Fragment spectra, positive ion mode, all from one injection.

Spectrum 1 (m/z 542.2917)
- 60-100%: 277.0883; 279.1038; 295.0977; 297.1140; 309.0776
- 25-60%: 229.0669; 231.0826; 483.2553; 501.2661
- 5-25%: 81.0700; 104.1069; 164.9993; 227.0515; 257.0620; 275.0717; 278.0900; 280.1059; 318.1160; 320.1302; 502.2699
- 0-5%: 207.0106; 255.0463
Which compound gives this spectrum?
By mass alone: 104.1069 C5H14NO+, 81.0700 C6H9+. Formula: undetermined. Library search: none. Eluted at 9.2 min.

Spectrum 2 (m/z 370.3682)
- 60-100%: 311.2938 [C20H39O2+]
- 25-60%: 370.3679 [precursor]
- 5-25%: 184.0732; 312.2973
- 0-5%: 57.0704; 71.0858; 236.2374; 264.2680
Annotation?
[M]+ of C23H48NO2; a weak lead is Choline stearate, CCCCCCCCCCCCCCCCCC(=O)OCC[N+](C)(C)C or something close to it. Class: Organonitrogen compounds. Estimated probability 0.52. Eluted at 9.6 min.
Ranked candidates for C23H48NO2 [M]+: 46% Choline stearate, CCCCCCCCCCCCCCCCCC(=O)OCC[N+](C)(C)C; 54% other

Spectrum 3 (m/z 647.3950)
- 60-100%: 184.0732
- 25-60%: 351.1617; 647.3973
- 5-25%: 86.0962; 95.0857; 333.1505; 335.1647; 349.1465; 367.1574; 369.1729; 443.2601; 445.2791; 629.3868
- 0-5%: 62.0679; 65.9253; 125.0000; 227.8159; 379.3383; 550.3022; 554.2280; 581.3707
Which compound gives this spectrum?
By mass alone: 95.0857 C7H11+, 86.0962 C5H12N+. Formula: undetermined. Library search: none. Eluted at 9.5 min.

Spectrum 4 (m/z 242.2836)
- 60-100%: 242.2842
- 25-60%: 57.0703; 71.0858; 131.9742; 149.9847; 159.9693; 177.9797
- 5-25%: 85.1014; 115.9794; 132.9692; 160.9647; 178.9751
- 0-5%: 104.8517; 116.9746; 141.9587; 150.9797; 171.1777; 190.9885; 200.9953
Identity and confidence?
Likely inorganic or metal-containing ion. Estimated probability 0.80. Eluted at 8.8 min.

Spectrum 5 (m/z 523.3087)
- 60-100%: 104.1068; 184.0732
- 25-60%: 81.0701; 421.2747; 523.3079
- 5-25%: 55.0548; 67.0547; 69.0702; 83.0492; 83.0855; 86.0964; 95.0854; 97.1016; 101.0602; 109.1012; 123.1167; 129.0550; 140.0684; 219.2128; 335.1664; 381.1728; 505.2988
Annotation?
By mass alone: 129.0550 C6H9O3+, 123.1167 C9H15+, 109.1012 C8H13+, 104.1068 C5H14NO+, 101.0602 C5H9O2+, 97.1016 C7H13+, 95.0854 C7H11+, 86.0964 C5H12N+, 83.0855 C6H11+, 83.0492 C5H7O+, 81.0701 C6H9+, 69.0702 C5H9+, 67.0547 C5H7+, 55.0548 C4H7+. Possible markers: 104.1068 (choline). Formula: undetermined. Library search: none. Eluted at 9.3 min.

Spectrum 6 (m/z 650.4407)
- 60-100%: 184.0733 [C5H15NO4P+]
- 5-25%: 71.0859 [C5H11+]; 86.0965 [C5H12N+]; 121.0648 [C8H9O+]; 125.0002 [C2H6O4P+]; 169.0261 [C4H10O5P+]; 395.1460 [C16H28O9P+]; 521.2856 [C25H46O9P+]
- 0-5%: 51.9128; 57.0703; 89.0597; 105.0979; 174.8521; 185.0770; 612.0678
Which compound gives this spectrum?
Ion C33H65NO9P+, likely [M+H]+ of C33H64NO9P; structure open. Class: Glycerophospholipids. Estimated probability 0.84. Eluted at 9.6 min.

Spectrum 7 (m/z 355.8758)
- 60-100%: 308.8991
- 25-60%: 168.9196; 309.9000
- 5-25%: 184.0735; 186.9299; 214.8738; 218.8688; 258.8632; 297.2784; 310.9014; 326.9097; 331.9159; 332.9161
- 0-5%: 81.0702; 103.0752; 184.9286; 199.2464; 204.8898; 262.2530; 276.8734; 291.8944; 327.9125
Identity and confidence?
Likely inorganic or metal-containing ion. Estimated probability 0.80. Eluted at 9.1 min.

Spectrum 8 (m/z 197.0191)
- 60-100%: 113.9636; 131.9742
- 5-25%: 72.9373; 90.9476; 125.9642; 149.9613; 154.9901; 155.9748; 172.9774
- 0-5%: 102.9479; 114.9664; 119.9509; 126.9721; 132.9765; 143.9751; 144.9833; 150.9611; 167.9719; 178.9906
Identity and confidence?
Likely inorganic or metal-containing ion. Estimated probability 0.80. Eluted at 9.1 min.

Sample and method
Sample origin: Homo sapiens
Mass spectrometer: Q Exactive
This injection: material: serum (NIST SRM 1950); method: Kinetex 1.7 um C18; dose: dilution factor 1; extract: 80% ethanol
Project: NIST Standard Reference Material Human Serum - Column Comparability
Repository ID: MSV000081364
